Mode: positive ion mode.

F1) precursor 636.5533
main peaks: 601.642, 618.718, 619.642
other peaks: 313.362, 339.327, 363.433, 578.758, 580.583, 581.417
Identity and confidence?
Likely inorganic or metal-containing ion. (p = 0.65). It comes off at 60.9 min.

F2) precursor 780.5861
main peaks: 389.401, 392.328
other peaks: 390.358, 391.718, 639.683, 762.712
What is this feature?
Best ion formula, uncertain: C45H83NO7P+. (p = 0.61). It comes off at 60.9 min.

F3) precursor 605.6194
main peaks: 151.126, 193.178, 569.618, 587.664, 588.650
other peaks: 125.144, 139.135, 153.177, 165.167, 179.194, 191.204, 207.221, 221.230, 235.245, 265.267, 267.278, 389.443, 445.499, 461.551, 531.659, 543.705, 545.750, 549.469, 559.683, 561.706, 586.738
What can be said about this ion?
Best ion formula, uncertain: C41H81O2+. This scan alone may not settle the call. Much of the strong signal is not assigned to this ion. It comes off at 61.6 min.

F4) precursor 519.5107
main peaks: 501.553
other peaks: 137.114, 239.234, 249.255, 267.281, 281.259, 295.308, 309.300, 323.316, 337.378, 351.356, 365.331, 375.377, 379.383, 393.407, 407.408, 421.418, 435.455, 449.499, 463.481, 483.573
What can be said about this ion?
Best ion formula, uncertain: C35H67O2+. This scan alone may not settle the call. Much of the strong signal is not assigned to this ion. It comes off at 61.1 min.

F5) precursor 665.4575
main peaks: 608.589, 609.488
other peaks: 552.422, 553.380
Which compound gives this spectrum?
Best ion formula, uncertain: C42H64O4P+. The selected precursor is its M+2 isotope peak. It comes off at 61.5 min.

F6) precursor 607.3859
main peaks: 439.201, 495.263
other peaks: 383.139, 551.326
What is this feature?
Ion C38H56O4P+, likely [M+H]+ of C38H55O4P; structure open. Class: Organic phosphoric acids and derivatives. (p = 0.88). It comes off at 60.4 min.
Peaks:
- 383.139 C22H24O4P+
- 439.201 C26H32O4P+
- 495.263 C30H40O4P+
- 551.326 C34H48O4P+ (loss of C4H8)
Candidates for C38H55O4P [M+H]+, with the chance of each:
- CC(C)(C)c1ccc(OP(=O)(Oc2ccc(C(C)(C)C)cc2C(C)(C)C)Oc2ccc(C(C)(C)C)cc2C(C)(C)C)cc1 (in silico), p=16%
- (2-tert-butylphenyl) bis(2,4-ditert-butylphenyl) phosphate, CC(C)(C)c1ccc(OP(=O)(Oc2ccccc2C(C)(C)C)Oc2ccc(C(C)(C)C)cc2C(C)(C)C)c(C(C)(C)C)c1, p=4%
- something else, p=80%

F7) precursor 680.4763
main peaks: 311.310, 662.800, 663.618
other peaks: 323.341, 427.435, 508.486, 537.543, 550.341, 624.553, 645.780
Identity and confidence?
The ion is C42H67NO4P+. Another ion of the same compound would help confirm this. Much of the strong signal is not assigned to this ion. It comes off at 60.4 min.

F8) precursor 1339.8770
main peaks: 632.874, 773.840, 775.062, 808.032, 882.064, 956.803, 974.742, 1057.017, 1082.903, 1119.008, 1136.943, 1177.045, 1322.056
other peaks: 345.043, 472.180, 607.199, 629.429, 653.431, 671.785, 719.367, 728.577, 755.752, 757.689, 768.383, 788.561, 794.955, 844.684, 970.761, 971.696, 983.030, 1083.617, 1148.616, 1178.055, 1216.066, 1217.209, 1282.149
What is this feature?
Best ion formula, uncertain: C68H127N2O23+. Another ion of the same compound would help confirm this. Much of the strong signal is not assigned to this ion. It comes off at 61.3 min.

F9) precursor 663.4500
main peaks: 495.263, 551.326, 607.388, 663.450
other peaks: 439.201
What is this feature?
Likely Tris(2,4-di-tert-butylphenyl)phosphate, CC(C)(C)c1ccc(OP(=O)(Oc2ccc(C(C)(C)C)cc2C(C)(C)C)Oc2ccc(C(C)(C)C)cc2C(C)(C)C)c(C(C)(C)C)c1 (C42H63O4P, [M+H]+). Class: Organic phosphoric acids and derivatives. (p = 0.78). It comes off at 61.4 min.
Peaks:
- 439.201 C26H32O4P+
- 495.263 C30H40O4P+
- 551.326 C34H48O4P+
- 607.388 C38H56O4P+ (loss of C4H8)
- 663.450 C42H64O4P+ precursor
Candidates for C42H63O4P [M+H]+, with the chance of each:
- Tris(2,4-di-tert-butylphenyl)phosphate, CC(C)(C)c1ccc(OP(=O)(Oc2ccc(C(C)(C)C)cc2C(C)(C)C)Oc2ccc(C(C)(C)C)cc2C(C)(C)C)c(C(C)(C)C)c1, p=78%
- something else, p=22%

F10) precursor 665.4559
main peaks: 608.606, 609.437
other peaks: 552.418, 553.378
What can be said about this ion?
Likely Tris(2,4-di-tert-butylphenyl)phosphate, CC(C)(C)c1ccc(OP(=O)(Oc2ccc(C(C)(C)C)cc2C(C)(C)C)Oc2ccc(C(C)(C)C)cc2C(C)(C)C)c(C(C)(C)C)c1 (C42H63O4P, [M+H]+). The selected precursor is its M+2 isotope peak. (p = 0.70). It comes off at 60.4 min.

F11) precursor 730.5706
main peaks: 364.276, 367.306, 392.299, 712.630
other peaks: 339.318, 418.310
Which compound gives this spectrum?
The ion is C41H81NO7P+. Class: Glycerophospholipids. This scan alone may not settle the call. (p = 0.90). It comes off at 61.1 min.

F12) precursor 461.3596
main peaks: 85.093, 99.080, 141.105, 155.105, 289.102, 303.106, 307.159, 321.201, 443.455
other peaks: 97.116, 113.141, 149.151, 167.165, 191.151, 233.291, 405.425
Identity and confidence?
Best ion formula, uncertain: C29H49O4+. Much of the strong signal is not assigned to this ion. It comes off at 60.9 min.

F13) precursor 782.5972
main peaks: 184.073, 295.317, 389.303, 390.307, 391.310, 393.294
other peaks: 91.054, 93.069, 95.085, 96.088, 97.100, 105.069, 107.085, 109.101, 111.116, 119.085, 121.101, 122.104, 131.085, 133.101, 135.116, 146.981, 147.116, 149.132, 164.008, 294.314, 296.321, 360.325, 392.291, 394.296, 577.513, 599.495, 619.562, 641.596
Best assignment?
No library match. No confident formula. By mass alone: 135.116 C10H15+, 133.101 C10H13+, 121.101 C9H13+, 119.085 C9H11+, 111.116 C8H15+, 109.101 C8H13+, 107.085 C8H11+, 105.069 C8H9+, 97.100 C7H13+, 95.085 C7H11+, 93.069 C7H9+, 91.054 C7H7+. It comes off at 61.0 min.

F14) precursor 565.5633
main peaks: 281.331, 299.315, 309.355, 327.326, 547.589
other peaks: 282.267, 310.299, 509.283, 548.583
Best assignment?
Best ion formula, uncertain: C36H73N2O2+. It comes off at 61.1 min.

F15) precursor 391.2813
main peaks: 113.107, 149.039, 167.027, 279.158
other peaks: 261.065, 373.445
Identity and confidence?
Best ion formula, uncertain: C24H39O4+. (p = 0.65). It comes off at 61.3 min.
Peaks:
- 279.158 C16H23O4+
Candidates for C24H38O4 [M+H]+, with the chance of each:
- Dioctyl Phthalate, CCCCCCCCOC(=O)c1ccccc1C(=O)OCCCCCCCC, p=30%
- something else, p=70%

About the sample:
Species: Homo sapiens
Instrument: LTQ Orbitrap Velos
Study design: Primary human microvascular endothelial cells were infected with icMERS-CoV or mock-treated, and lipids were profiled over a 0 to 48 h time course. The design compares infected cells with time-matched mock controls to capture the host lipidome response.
Run details: method: lipidomics, positive mode, HSS T3 column, LTQ Orbitrap Velos; treatment: icMERS-CoV infection; time: 48 h; material: primary human microvascular endothelial cells; extract: MPLEx chloroform phase (lipids)
Title: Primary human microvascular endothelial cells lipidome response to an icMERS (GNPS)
Tags: omics, lipidomics, MERS-CoV
Accession: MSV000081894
